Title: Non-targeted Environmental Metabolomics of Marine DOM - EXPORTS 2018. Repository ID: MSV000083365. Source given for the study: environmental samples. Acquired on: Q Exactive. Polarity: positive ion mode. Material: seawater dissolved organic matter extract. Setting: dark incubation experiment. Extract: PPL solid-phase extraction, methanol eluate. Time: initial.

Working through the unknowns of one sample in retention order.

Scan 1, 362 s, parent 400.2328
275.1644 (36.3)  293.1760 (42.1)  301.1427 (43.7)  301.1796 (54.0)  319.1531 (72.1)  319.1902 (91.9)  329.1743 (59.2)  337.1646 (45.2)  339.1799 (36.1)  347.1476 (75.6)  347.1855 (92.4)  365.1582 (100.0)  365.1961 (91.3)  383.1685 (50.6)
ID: The ion is C20H34NO7+.
Assigned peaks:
  365.1961 C20H29O6+ (loss of H2O + NH3)
  347.1855 C20H27O5+ (loss of 2 H2O + NH3)
  339.1799 C18H27O6+ (loss of C2H7NO)
  337.1646 C18H25O6+ (loss of C2H9NO)
  329.1743 C20H25O4+ (loss of H9NO3)
  319.1902 C19H27O4+ (loss of CH7NO3)
  319.1531 C18H23O5+ (loss of C2H11NO2)
  301.1796 C19H25O3+ (loss of CH9NO4)
  301.1427 C18H21O4+ (loss of C2H13NO3)
  275.1644 C17H23O3+ (loss of C3H11NO4)

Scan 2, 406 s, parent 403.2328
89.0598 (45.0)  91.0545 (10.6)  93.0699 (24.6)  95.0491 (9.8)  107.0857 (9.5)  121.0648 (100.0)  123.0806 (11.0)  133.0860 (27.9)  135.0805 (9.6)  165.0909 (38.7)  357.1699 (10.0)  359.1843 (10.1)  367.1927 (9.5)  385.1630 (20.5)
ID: Likely OCCOCCOCCOCCOCCOCCOCCOc1ccccc1 (C20H34O8, [M+H]+).
Chance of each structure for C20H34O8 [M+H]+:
  OCCOCCOCCOCCOCCOCCOCCOc1ccccc1: 71%
  something else: 29%
Assigned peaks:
  165.0909 C10H13O2+
  135.0805 C9H11O+
  133.0860 C6H13O3+
  121.0648 C8H9O+
  107.0857 C8H11+
  95.0491 C6H7O+
  93.0699 C7H9+
  91.0545 C7H7+
  89.0598 C4H9O2+

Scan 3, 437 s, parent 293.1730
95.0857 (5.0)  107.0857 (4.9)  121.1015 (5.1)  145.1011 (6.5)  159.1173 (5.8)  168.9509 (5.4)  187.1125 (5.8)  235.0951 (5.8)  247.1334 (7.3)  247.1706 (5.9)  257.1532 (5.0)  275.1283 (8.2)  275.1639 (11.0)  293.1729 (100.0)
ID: Small ions: 145.1011 C11H13+, 121.1015 C9H13+, 107.0857 C8H11+, 95.0857 C7H11+. Formula: undetermined. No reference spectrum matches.

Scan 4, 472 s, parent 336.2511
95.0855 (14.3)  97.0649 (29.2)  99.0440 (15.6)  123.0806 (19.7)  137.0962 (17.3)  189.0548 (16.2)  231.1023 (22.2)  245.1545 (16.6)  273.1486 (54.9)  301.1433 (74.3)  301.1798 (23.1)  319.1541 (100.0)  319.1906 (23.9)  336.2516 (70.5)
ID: The ion is C18H35NNaO3+. This ion alone may not settle the call. Some main peaks are unassigned, so the spectrum may be mixed.

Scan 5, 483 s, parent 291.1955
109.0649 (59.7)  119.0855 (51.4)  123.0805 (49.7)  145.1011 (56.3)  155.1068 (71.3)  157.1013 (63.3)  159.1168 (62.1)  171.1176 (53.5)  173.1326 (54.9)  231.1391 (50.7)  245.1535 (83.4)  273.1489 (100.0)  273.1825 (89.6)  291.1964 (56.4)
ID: The ion is C18H27O3+.
Assigned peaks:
  291.1964 C18H27O3+ precursor
  245.1535 C16H21O2+ (loss of C2H6O)
  173.1326 C13H17+ (loss of C5H10O3)
  171.1176 C13H15+ (loss of C5H12O3)
  159.1168 C12H15+ (loss of C6H12O3)
  157.1013 C12H13+ (loss of C6H14O3)
  155.1068 C9H15O2+ (loss of C9H12O)
  145.1011 C11H13+ (loss of C7H14O3)
  119.0855 C9H11+ (loss of C9H16O3)
  109.0649 C7H9O+ (loss of C11H18O2)

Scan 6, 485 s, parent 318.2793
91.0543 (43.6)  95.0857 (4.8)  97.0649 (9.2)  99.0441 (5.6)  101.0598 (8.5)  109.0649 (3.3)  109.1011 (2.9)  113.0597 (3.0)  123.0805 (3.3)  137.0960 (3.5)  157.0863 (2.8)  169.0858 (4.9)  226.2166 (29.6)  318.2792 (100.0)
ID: Likely formula C21H36NO ([M]+, ion C21H36NO+).
Chance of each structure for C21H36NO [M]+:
  CC(=O)CCCCCCCCCC[N+](C)(C)Cc1ccccc1 (in silico): 10%
  something else: 90%
Assigned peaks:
  318.2792 C21H36NO+ precursor
  226.2166 C14H28NO+ (loss of C7H8)
  137.0960 C9H13O+ (loss of C12H23N)
  109.1011 C8H13+
  109.0649 C7H9O+
  97.0649 C6H9O+
  95.0857 C7H11+
  91.0543 C7H7+

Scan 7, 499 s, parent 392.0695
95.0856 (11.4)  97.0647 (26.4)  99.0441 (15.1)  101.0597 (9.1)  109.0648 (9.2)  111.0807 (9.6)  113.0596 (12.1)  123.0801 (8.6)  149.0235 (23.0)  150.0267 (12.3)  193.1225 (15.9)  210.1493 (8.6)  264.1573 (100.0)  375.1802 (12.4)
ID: Small ions: 113.0596 C6H9O2+, 111.0807 C7H11O+, 109.0648 C7H9O+, 101.0597 C5H9O2+, 99.0441 C5H7O2+, 97.0647 C6H9O+, 95.0856 C7H11+. Formula: undetermined. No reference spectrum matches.

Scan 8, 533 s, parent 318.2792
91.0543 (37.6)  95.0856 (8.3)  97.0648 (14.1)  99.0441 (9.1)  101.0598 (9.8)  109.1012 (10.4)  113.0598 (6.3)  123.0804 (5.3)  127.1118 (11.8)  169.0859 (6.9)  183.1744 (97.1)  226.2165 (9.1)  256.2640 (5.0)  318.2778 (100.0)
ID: Likely formula C21H36NO ([M]+, ion C21H36NO+). Likely class: Benzene and substituted derivatives.
Chance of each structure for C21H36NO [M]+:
  CCCCCCCC(=O)CCCC[N+](C)(C)Cc1ccccc1 (in silico): 19%
  something else: 81%
Assigned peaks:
  318.2778 C21H36NO+ precursor
  226.2165 C14H28NO+ (loss of C7H8)
  183.1744 C12H23O+ (loss of C9H13N)
  127.1118 C8H15O+ (loss of C13H21N)
  109.1012 C8H13+
  97.0648 C6H9O+
  95.0856 C7H11+
  91.0543 C7H7+

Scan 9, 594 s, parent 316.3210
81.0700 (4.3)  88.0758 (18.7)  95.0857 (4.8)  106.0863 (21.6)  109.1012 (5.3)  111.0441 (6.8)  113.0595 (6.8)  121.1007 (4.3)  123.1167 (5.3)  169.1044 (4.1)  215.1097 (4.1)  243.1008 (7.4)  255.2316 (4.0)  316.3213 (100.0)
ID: Tentative composition C19H42NO2+.
Chance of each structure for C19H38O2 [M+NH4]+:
  FA 19:0, CCCCCCCCCCCCCCCCCCC(=O)O: 30%
  Methyl stearate, CCCCCCCCCCCCCCCCCC(=O)OC: 8%
  something else: 62%
Assigned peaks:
  316.3213 C19H42NO2+ precursor
  123.1167 C9H15+ (loss of C10H27NO2)
  121.1007 C9H13+ (loss of C10H29NO2)
  109.1012 C8H13+
  106.0863 C4H12NO2+
  95.0857 C7H11+
  88.0758 C4H10NO+
  81.0700 C6H9+

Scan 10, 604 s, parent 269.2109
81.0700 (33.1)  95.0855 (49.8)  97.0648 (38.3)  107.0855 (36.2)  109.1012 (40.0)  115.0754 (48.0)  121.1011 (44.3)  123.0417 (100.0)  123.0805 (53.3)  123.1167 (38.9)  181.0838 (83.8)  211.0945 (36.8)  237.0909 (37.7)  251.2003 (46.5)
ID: Tentative composition C16H29O3+. This ion alone may not settle the call.
Assigned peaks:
  251.2003 C16H27O2+ (loss of H2O)
  123.1167 C9H15+ (loss of C7H14O3)
  121.1011 C9H13+ (loss of C7H16O3)
  115.0754 C6H11O2+ (loss of C10H18O)
  109.1012 C8H13+ (loss of C8H16O3)
  107.0855 C8H11+ (loss of C8H18O3)
  97.0648 C6H9O+ (loss of C10H20O2)
  95.0855 C7H11+ (loss of C9H18O3)
  81.0700 C6H9+ (loss of C10H20O3)

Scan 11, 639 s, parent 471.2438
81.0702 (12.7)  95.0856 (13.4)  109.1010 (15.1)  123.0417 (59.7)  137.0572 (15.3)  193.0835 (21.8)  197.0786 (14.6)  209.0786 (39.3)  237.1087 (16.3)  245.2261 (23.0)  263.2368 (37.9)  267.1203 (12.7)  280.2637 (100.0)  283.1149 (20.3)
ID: Small ions: 109.1010 C8H13+, 95.0856 C7H11+, 81.0702 C6H9+. Formula: undetermined. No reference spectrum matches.

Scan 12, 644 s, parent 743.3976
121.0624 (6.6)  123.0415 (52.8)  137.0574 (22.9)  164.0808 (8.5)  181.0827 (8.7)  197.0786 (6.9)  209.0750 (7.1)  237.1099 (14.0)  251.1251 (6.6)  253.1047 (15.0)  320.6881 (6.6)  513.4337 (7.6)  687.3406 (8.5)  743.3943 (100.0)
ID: Tentative composition C39H60NaO12+.
Assigned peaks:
  743.3943 C39H60NaO12+ precursor
  253.1047 C11H18NaO5+
  251.1251 C12H20NaO4+
  237.1099 C11H18NaO4+
  197.0786 C8H14NaO4+
  181.0827 C8H14NaO3+
  137.0574 C6H10NaO2+
  123.0415 C5H8NaO2+
  121.0624 C6H10NaO+

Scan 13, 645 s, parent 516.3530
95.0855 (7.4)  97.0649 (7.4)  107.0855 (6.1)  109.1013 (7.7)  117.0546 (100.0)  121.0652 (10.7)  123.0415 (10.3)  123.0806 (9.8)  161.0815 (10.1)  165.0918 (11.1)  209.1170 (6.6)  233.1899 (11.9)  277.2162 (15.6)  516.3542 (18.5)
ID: Likely formula C27H46O8 ([M+NH4]+, ion C27H50NO8+).
Assigned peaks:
  516.3542 C27H50NO8+ precursor
  277.2162 C18H29O2+
  233.1899 C16H25O+
  209.1170 C12H17O3+
  165.0918 C10H13O2+
  161.0815 C7H13O4+
  121.0652 C8H9O+
  117.0546 C5H9O3+
  109.1013 C8H13+
  107.0855 C8H11+
  97.0649 C6H9O+
  95.0855 C7H11+
